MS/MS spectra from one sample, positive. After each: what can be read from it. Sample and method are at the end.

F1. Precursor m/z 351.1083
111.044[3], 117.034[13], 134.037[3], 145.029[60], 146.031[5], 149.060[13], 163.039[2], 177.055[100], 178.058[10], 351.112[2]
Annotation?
Ion formula C17H19O8+; adduct and structure open. Class: Cinnamic acids and derivatives. Observed at 3.9 min.
Possible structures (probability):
  0.30 3-O-Feruloylquinic acid, COc1cc(C=CC(=O)OC2CC(O)(C(=O)O)CC(O)C2O)ccc1O as [M+H-H2O]+
  0.10 3-Feruloyl-1,5-quinolactone, COc1cc(C=CC(=O)OC2CC3(O)CC(OC3=O)C2O)ccc1O as [M+H]+
  0.08 4-Feruloyl-1,5-quinolactone, COc1cc(C=CC(=O)OC2C(O)CC3(O)CC2OC3=O)ccc1O as [M+H]+
  0.07 4-Feruloylquinic acid, COc1cc(C=CC(=O)OC2C(O)CC(O)(C(=O)O)CC2O)ccc1O as [M+H-H2O]+
  0.04 COc1cc(C=CC(=O)OC2CC(C(=O)O)=CC(O)C2O)ccc1O as [M+H]+
  0.41 none of these
Peak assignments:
  117.034 = C8H5O+
  145.029 = C9H5O2+
  149.060 = C9H9O2+
  177.055 = C10H9O3+
  351.112 = C17H19O8+ precursor

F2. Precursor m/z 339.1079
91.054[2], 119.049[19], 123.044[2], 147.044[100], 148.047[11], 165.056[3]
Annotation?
[M+H]+ of C16H18O8; a weak lead is 4-P-Coumaroylquinic acid, O=C(C=Cc1ccc(O)cc1)OC1C(O)CC(O)(C(=O)O)CC1O or something close to it. Observed at 3.1 min.
Possible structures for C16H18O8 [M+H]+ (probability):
  0.30 O=C(C=Cc1ccc(O)cc1)OC1CC(O)(C(=O)O)CC(O)C1O
  0.12 4-P-Coumaroylquinic acid, O=C(C=Cc1ccc(O)cc1)OC1C(O)CC(O)(C(=O)O)CC1O
  0.58 none of these
Peak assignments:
  119.049 = C8H7O+
  147.044 = C9H7O2+

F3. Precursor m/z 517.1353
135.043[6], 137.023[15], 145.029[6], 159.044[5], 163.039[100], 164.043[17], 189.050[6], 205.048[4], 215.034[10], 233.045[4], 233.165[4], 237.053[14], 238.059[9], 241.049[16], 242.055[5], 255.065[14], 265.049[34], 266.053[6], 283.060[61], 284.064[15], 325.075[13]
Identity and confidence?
[M+H]+ of C25H24O12; a weak lead is Isochlorogenic acid A, O=C(C=Cc1ccc(O)c(O)c1)OC1CC(O)(C(=O)O)CC(OC(=O)C=Cc2ccc(O)c(O)c2)C1O or something close to it. Observed at 3.6 min.
Possible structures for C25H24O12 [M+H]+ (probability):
  0.08 O=C(C=Cc1ccc2c(c1)OC(=O)CC(c1ccc(O)c(O)c1)O2)OC1CC(O)(C(=O)O)CC(O)C1O (in silico)
  0.07 Cynarin, O=C(C=Cc1ccc(O)c(O)c1)OC1CC(OC(=O)C=Cc2ccc(O)c(O)c2)(C(=O)O)CC(O)C1O
  0.06 3,4-di-O-caffeoylquinic acid, O=C(C=Cc1ccc(O)c(O)c1)OC1CC(O)(C(=O)O)CC(O)C1OC(=O)C=Cc1ccc(O)c(O)c1
  0.05 Isochlorogenic acid A, O=C(C=Cc1ccc(O)c(O)c1)OC1CC(O)(C(=O)O)CC(OC(=O)C=Cc2ccc(O)c(O)c2)C1O
  0.74 none of these
Peak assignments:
  137.023 = C7H5O3+
  145.029 = C9H5O2+
  159.044 = C10H7O2+
  163.039 = C9H7O3+
  215.034 = C12H7O4+
  233.045 = C12H9O5+
  255.065 = C15H11O4+
  265.049 = C16H9O4+
  283.060 = C16H11O5+

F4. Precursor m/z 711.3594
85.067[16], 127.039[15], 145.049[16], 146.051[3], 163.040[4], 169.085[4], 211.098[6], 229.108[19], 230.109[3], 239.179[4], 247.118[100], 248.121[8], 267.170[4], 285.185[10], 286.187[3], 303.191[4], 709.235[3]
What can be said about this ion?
Ion formula probably C36H55O14+. Observed at 4.6 min.
Peak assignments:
  127.039 = C6H7O3+
  145.049 = C6H9O4+
  163.040 = C9H7O3+
  229.108 = C11H17O5+
  239.179 = C18H23+
  247.118 = C11H19O6+
  285.185 = C19H25O2+

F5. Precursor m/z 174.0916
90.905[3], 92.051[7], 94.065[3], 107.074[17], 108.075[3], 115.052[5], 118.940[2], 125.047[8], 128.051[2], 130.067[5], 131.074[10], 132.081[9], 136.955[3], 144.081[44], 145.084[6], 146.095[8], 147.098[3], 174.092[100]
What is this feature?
Ion formula C11H12NO+; adduct and structure open. This scan alone may not settle the call. Observed at 0.6 min.
Peak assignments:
  94.065 = C6H8N+
  107.074 = C7H9N+•
  131.074 = C9H9N+•
  132.081 = C9H10N+
  144.081 = C10H10N+
  174.092 = C11H12NO+ precursor

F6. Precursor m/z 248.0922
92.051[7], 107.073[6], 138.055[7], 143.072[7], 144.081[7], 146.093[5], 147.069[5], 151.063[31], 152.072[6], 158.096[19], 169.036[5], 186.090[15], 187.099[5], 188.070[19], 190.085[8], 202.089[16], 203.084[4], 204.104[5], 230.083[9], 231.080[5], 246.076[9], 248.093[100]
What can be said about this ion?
Ion formula probably C13H14NO4+. This scan alone may not settle the call. Observed at 0.4 min.

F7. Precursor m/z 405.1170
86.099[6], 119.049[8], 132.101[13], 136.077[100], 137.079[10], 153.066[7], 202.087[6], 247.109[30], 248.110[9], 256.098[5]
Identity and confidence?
Ion formula probably C18H22NaO9+. This ion alone may not settle the call. Some main peaks are unassigned, so the spectrum may be mixed. Observed at 3.8 min.

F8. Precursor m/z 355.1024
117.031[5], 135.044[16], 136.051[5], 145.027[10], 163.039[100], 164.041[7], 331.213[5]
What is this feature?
Likely Chlorogenic Acid, O=C(C=Cc1ccc(O)c(O)c1)OC1CC(O)(C(=O)O)CC(O)C1O (C16H18O9, [M+H]+). Class: Cinnamic acids and derivatives. Observed at 2.6 min.
Possible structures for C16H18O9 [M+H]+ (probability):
  0.87 Chlorogenic Acid, O=C(C=Cc1ccc(O)c(O)c1)OC1CC(O)(C(=O)O)CC(O)C1O
  0.04 Cryptochlorogenic acid, O=C(C=Cc1ccc(O)c(O)c1)OC1C(O)CC(O)(C(=O)O)CC1O
  0.09 none of these
Peak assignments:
  135.044 = C8H7O2+ from *C=Cc1ccc(O)c(O)c1
  163.039 = C9H7O3+ caffeoyl acylium

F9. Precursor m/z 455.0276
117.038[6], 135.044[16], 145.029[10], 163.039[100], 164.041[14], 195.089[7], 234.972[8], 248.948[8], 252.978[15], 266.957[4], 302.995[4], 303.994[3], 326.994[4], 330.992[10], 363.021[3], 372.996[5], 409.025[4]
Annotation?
Formula candidates: C12H16N4O11PS+ (88% of fragment height). Observed at 2.1 min.

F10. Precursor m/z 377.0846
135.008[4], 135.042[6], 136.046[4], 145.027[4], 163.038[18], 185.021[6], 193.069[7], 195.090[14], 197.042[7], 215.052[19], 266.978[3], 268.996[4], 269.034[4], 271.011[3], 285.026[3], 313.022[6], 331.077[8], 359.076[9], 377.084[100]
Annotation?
Ion formula C16H18NaO9+; adduct and structure open. This scan alone may not settle the call. Observed at 2.0 min.

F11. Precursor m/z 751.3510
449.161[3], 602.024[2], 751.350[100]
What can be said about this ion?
Ion formula probably C36H56NaO15+. This scan alone may not settle the call. Observed at 4.6 min.

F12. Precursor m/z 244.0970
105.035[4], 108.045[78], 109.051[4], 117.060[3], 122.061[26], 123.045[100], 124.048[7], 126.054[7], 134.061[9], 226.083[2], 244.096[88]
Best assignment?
Ion C14H14NO3+, likely [M+H]+ of C14H13NO3; structure open. Observed at 0.6 min.
Peak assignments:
  105.035 = C7H5O+
  108.045 = C6H6NO+
  122.061 = C7H8NO+
  123.045 = C7H7O2+
  126.054 = C6H8NO2+
  134.061 = C8H8NO+
  244.096 = C14H14NO3+ precursor

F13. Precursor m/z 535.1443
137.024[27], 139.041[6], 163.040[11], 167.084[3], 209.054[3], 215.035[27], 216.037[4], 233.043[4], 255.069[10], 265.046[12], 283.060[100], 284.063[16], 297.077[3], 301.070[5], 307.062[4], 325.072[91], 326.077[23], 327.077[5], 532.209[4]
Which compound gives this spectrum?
Ion formula probably C25H27O13+. Observed at 3.0 min.

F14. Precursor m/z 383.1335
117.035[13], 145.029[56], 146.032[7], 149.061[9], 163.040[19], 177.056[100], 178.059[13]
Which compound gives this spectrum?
Ion formula C18H23O9+; adduct and structure open. This scan alone may not settle the call. Observed at 3.5 min.

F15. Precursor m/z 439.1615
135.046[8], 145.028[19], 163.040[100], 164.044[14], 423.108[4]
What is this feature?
Ion C21H27O10+, likely [M+H]+ of C21H26O10; structure open. Observed at 4.6 min.
Peak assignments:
  145.028 = C9H5O2+
  163.040 = C9H7O3+

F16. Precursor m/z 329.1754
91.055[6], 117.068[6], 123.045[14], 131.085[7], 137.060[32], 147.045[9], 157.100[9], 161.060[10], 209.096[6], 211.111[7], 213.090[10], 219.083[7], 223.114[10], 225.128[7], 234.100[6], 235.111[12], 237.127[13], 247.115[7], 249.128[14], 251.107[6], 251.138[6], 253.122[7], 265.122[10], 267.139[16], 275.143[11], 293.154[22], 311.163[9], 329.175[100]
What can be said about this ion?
Ion C20H25O4+, likely [M+H]+ of C20H24O4; structure open. Observed at 4.8 min.
Peak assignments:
  91.055 = C7H7+
  123.045 = C7H7O2+
  131.085 = C10H11+
  137.060 = C8H9O2+
  147.045 = C9H7O2+
  161.060 = C10H9O2+
  209.096 = C15H13O+
  225.128 = C16H17O+
  237.127 = C17H17O+
  249.128 = C18H17O+
  251.107 = C17H15O2+
  253.122 = C17H17O2+
  265.122 = C18H17O2+
  267.139 = C18H19O2+
  275.143 = C20H19O+
  293.154 = C20H21O2+
  329.175 = C20H25O4+ precursor

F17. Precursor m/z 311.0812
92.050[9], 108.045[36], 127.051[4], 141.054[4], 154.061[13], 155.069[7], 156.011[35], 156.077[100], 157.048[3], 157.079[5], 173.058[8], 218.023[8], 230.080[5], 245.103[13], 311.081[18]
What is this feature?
Likely Sulfadimethoxine, COc1cc(NS(=O)(=O)c2ccc(N)cc2)nc(OC)n1 (C12H14N4O4S, [M+H]+). Class: Benzene and substituted derivatives. Observed at 4.3 min.
Possible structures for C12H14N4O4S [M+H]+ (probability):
  0.79 Sulfadimethoxine, COc1cc(NS(=O)(=O)c2ccc(N)cc2)nc(OC)n1
  0.09 sulphamoprine, COc1cc(OC)nc(NS(=O)(=O)c2ccc(N)cc2)n1
  0.05 Sulfadoxine, COc1ncnc(NS(=O)(=O)c2ccc(N)cc2)c1OC
  0.07 none of these
Peak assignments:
  92.050 = C6H6N+ from *c1ccc(N)cc1
  108.045 = C6H6NO+
  127.051 = C5H7N2O2+
  154.061 = C6H8N3O2+ from *Nc1cc(OC)nc(OC)n1
  156.011 = C6H6NO2S+ from *S(=O)(=O)c1ccc(N)cc1
  156.077 = C6H10N3O2+ from *Nc1cc(OC)nc(OC)n1
  218.023 = C6H8N3O4S+ from *S(=O)(=O)Nc1cc(OC)nc(OC)n1
  245.103 = C12H13N4O2+
  311.081 = C12H15N4O4S+ precursor

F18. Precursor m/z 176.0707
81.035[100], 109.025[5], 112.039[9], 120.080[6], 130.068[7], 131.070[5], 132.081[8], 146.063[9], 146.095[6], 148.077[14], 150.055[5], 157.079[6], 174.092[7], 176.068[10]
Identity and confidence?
Ion formula C10H10NO2+; adduct and structure open. Possibly formed in the source. Observed at 0.5 min.

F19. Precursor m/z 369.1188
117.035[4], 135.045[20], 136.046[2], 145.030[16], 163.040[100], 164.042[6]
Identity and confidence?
Ion C17H21O9+, likely [M+H]+ of C17H20O9; structure open. Class: Cinnamic acids and derivatives. Observed at 3.0 min.
Possible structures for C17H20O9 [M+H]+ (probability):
  0.30 Methyl chlorogenate, COC(=O)C1(O)CC(O)C(O)C(OC(=O)C=Cc2ccc(O)c(O)c2)C1
  0.11 Methyl-4-O-caffeoylquinate, COC(=O)C1(O)CC(O)C(OC(=O)C=Cc2ccc(O)c(O)c2)C(O)C1
  0.07 3-O-caffeoyl-1-methylquinic acid, COC1(C(=O)O)CC(O)C(O)C(OC(=O)C=Cc2ccc(O)c(O)c2)C1
  0.03 COC1(C(=O)O)CC(O)C(OC(=O)C=Cc2ccc(O)c(O)c2)C(O)C1
  0.03 COC1(C(=O)O)CCC(OC(=O)C=Cc2ccc(O)c(O)c2)C(O)C1O
  0.46 none of these
Peak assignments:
  135.045 = C8H7O2+
  163.040 = C9H7O3+

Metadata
Source given for the study: food metagenome
Instrument: maXis
Study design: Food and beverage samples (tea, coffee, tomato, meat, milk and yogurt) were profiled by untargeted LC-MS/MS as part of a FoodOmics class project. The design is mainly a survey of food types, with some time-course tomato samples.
Extract: ethanol
Material: coffee
Method: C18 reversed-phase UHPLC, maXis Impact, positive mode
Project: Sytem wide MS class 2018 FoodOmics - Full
